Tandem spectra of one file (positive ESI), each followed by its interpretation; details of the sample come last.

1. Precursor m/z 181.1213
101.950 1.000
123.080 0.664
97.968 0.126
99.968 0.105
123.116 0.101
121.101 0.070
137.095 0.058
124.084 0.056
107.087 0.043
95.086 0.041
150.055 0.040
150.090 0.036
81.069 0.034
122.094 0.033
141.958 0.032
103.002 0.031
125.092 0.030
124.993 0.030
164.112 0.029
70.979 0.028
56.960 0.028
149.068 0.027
Best ion formula, uncertain: C11H17O2+. Some main peaks are unassigned, so the spectrum may be mixed. tR 11.3 min.

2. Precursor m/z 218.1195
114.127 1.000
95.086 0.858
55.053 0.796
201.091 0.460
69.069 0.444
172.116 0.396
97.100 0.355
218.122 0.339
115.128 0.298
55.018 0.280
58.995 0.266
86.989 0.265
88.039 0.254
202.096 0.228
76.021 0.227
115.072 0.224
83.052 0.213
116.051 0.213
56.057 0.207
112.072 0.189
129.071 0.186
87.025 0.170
Likely formula C10H19NO2S ([M+H]+, ion C10H20NO2S+). Class: Carboxylic acids and derivatives. tR 11.5 min.
Fragment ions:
55.018: C3H3O+
55.053: C4H7+
58.995: C2H3S+
69.069: C5H9+
76.021: C2H6NS+
86.989: C3H3OS+
87.025: C4H7S+
88.039: C3H6NO2+
95.086: C7H11+
97.100: C7H13+
114.127: C7H16N+
172.116: C9H18NS+
218.122: precursor
Possible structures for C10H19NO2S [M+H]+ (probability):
CCC=CCCCNC(CS)C(=O)O (0.38)
2-hexyl-1,3-thiazolidine-4-carboxylic acid, CCCCCCC1NC(C(=O)O)CS1 (0.03)
other (0.59)

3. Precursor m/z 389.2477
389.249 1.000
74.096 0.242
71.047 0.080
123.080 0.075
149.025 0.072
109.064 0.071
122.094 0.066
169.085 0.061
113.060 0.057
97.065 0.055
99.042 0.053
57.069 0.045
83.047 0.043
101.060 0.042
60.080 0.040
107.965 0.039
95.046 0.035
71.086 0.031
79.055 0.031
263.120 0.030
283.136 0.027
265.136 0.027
Small ions: 79.055 C6H7+, 74.096 C4H12N+, 71.086 C5H11+, 60.080 C3H10N+, 57.069 C4H9+. tR 12.4 min.

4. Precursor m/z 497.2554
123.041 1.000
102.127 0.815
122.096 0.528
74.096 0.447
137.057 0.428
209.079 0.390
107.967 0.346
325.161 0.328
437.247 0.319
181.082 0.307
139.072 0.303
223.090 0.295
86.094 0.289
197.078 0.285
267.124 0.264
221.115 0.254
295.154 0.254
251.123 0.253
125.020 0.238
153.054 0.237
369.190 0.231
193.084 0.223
Small ions: 122.096 C8H12N+, 102.127 C6H16N+, 74.096 C4H12N+. tR 12.5 min.

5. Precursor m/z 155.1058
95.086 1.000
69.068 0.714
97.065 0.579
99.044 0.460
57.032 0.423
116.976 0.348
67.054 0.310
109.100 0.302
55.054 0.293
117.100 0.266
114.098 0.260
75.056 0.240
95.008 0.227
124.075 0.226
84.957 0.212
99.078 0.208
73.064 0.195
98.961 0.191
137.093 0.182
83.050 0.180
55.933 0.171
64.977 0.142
The ion is C9H15O2+. tR 12.0 min.

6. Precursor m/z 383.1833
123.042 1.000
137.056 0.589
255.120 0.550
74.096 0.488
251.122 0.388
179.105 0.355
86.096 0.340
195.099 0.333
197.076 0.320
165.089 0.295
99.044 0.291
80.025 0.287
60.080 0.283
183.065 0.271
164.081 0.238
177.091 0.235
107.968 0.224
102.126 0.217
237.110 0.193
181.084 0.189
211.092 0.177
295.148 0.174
Small ions: 86.096 C5H12N+, 74.096 C4H12N+, 60.080 C3H10N+. tR 11.5 min.

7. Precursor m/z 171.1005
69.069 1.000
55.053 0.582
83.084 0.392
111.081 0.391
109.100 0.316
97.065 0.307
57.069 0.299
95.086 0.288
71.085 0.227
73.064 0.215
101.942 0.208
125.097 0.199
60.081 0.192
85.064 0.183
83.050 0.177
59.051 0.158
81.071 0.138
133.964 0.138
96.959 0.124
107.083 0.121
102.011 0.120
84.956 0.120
Likely formula C9H14O3 ([M+H]+, ion C9H15O3+). tR 11.6 min.
Fragment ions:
55.053: C4H7+
57.069: C4H9+
69.069: C5H9+
71.085: C5H11+
73.064: C4H9O+
81.071: C6H9+
83.050: C5H7O+
85.064: C5H9O+
95.086: C7H11+
97.065: C6H9O+
109.100: C8H13+
111.081: C7H11O+
125.097: C8H13O+
Possible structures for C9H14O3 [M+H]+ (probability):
4-hydroxybut-2-enyl 2-methylbut-2-enoate, CC=C(C)C(=O)OCC=CCO (0.29)
3-Hexenyl pyruvate, CCC=CCCOC(=O)C(C)=O (0.08)
other (0.63)

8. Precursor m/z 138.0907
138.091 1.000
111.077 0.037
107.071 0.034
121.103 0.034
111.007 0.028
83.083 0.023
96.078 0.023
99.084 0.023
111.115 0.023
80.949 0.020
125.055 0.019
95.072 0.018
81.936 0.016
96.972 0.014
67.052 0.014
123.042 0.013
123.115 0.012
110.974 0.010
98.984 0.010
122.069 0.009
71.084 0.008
Likely formula C8H11NO ([M+H]+, ion C8H12NO+). tR 12.3 min.

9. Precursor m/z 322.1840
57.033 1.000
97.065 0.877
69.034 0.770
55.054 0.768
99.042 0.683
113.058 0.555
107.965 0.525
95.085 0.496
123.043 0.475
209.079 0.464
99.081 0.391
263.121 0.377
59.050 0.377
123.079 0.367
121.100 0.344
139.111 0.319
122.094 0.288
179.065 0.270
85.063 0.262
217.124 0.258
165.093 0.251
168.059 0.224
Best ion formula, uncertain: C14H28NO7+. The call may need more than this one scan. tR 11.2 min.
Fragment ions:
55.054: C4H7+
57.033: C3H5O+
59.050: C3H7O+
69.034: C4H5O+
95.085: C7H11+
97.065: C6H9O+
99.081: C6H11O+
113.058: C6H9O2+
123.043: C7H7O2+
139.111: C9H15O+
209.079: C11H13O4+

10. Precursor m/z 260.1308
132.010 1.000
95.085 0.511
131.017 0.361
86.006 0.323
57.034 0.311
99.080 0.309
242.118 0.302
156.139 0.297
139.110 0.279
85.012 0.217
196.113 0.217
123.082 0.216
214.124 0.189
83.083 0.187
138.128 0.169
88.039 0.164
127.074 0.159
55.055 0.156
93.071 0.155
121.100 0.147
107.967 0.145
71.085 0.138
Likely formula C12H21NO3S ([M+H]+, ion C12H22NO3S+). tR 11.4 min.
Fragment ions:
55.055: C4H7+
57.034: C3H5O+
71.085: C5H11+
86.006: C3H4NS+
88.039: C3H6NO2+
93.071: C7H9+
95.085: C7H11+
99.080: C6H11O+
121.100: C9H13+
127.074: C7H11O2+
131.017: C5H7O2S+
132.010: C4H6NO2S+
138.128: C9H16N+
156.139: C9H18NO+
214.124: C11H20NOS+

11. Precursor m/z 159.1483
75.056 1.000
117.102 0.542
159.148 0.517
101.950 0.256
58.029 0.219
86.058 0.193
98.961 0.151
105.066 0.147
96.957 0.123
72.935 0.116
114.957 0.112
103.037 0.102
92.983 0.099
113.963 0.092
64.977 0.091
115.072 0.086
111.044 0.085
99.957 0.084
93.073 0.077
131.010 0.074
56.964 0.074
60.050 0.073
Likely formula C8H18N2O ([M+H]+, ion C8H19N2O+). tR 11.5 min.
Fragment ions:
58.029: C2H4NO+
75.056: C2H7N2O+
117.102: C5H13N2O+
159.148: precursor

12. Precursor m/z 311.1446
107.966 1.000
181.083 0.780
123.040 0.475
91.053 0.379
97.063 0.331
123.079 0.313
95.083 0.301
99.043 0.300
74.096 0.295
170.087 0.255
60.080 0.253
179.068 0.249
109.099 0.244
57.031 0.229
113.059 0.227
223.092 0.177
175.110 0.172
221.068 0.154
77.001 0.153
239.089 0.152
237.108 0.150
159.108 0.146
Small ions: 74.096 C4H12N+, 60.080 C3H10N+. tR 12.3 min.

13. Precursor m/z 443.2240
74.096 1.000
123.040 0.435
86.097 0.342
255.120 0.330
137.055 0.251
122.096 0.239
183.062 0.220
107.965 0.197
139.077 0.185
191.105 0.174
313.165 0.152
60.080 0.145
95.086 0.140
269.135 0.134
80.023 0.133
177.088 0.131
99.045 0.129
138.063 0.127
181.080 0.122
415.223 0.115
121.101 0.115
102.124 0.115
Small ions: 121.101 C9H13+, 99.045 C5H7O2+, 95.086 C7H11+, 86.097 C5H12N+, 74.096 C4H12N+, 60.080 C3H10N+. tR 12.2 min.

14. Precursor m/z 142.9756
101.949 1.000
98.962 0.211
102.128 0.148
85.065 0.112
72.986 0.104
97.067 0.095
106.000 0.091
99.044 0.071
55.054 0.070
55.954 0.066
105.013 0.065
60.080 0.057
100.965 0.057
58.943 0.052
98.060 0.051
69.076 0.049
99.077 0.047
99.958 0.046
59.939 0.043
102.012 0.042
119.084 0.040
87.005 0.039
Unassigned. tR 11.9 min.

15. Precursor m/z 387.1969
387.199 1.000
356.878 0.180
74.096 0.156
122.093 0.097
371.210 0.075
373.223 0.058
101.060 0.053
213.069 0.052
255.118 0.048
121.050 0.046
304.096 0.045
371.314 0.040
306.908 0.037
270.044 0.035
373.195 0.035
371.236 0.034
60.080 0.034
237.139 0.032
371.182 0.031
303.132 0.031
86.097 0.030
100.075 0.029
Small ions: 86.097 C5H12N+, 74.096 C4H12N+, 60.080 C3H10N+. tR 11.2 min.

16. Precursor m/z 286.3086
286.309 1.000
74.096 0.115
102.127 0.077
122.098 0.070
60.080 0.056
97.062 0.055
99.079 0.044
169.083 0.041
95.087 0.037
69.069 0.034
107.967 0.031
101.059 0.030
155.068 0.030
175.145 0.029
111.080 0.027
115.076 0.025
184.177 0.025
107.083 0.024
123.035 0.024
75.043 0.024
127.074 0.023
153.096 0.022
Small ions: 102.127 C6H16N+, 75.043 C3H7O2+, 74.096 C4H12N+, 69.069 C5H9+, 60.080 C3H10N+. tR 12.5 min.

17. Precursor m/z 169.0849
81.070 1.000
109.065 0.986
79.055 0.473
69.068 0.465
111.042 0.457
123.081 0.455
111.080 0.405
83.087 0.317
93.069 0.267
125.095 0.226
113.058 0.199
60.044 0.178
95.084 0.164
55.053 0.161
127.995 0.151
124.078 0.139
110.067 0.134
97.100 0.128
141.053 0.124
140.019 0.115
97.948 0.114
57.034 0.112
Likely formula C9H12O3 ([M+H]+, ion C9H13O3+). tR 12.1 min.
Fragment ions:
55.053: C4H7+
57.034: C3H5O+
69.068: C5H9+
79.055: C6H7+
81.070: C6H9+
83.087: C6H11+
93.069: C7H9+
95.084: C7H11+
97.100: C7H13+
109.065: C7H9O+
111.080: C7H11O+
113.058: C6H9O2+
123.081: C8H11O+
125.095: C8H13O+
141.053: C7H9O3+
Possible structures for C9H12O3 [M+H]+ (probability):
Epoxyoxophorone, CC1(C)CC(=O)C2OC2(C)C1=O (0.15)
other (0.85)

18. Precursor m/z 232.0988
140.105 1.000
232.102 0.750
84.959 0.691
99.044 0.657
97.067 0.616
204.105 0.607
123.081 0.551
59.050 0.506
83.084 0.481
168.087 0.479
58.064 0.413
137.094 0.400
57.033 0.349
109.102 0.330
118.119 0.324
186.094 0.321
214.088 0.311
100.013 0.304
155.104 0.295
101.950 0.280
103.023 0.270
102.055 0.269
Mass differences fit H2O to 214.088, CO to 204.105, CH2O2 to 186.094. Small ions: 123.081 C8H11O+, 102.055 C4H8NO2+, 83.084 C6H11+, 59.050 C3H7O+, 58.064 C3H8N+, 57.033 C3H5O+. tR 11.3 min.

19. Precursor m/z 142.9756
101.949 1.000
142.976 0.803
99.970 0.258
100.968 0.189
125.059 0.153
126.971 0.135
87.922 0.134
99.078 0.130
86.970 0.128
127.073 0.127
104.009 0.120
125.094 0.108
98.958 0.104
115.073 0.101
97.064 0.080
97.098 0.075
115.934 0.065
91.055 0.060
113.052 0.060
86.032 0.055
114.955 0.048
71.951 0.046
Mass differences fit HNCO to 99.970. tR 12.5 min.

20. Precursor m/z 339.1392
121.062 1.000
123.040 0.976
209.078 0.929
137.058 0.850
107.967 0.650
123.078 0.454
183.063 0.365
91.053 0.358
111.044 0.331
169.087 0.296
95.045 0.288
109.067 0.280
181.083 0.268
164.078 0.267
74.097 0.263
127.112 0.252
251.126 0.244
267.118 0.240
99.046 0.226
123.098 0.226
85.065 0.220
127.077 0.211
Small ions: 74.097 C4H12N+. tR 11.1 min.

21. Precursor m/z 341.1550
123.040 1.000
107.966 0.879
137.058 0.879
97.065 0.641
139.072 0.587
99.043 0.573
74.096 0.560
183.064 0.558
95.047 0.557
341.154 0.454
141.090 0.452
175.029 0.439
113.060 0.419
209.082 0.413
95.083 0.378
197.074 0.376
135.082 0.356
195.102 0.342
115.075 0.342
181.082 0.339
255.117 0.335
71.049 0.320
Best ion formula, uncertain: C15H26NaO7+. The call may need more than this one scan. tR 11.4 min.
Fragment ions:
71.049: C4H7O+
95.047: C4H8NaO+
97.065: C6H9O+
99.043: C5H7O2+
113.060: C6H9O2+
115.075: C6H11O2+
139.072: C6H12NaO2+
141.090: C8H13O2+
195.102: C11H15O3+
341.154: precursor

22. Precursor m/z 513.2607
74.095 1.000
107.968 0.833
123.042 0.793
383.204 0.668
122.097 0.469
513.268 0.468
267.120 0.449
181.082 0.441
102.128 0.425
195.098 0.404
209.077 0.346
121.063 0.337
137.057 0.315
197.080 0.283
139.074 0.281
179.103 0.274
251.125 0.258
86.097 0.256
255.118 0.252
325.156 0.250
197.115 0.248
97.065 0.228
Small ions: 122.097 C8H12N+, 102.128 C6H16N+, 86.097 C5H12N+, 74.095 C4H12N+. tR 11.9 min.

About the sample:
Source given for the study: Homo sapiens
Instrument: 6545 Q-TOF LC/MS
Data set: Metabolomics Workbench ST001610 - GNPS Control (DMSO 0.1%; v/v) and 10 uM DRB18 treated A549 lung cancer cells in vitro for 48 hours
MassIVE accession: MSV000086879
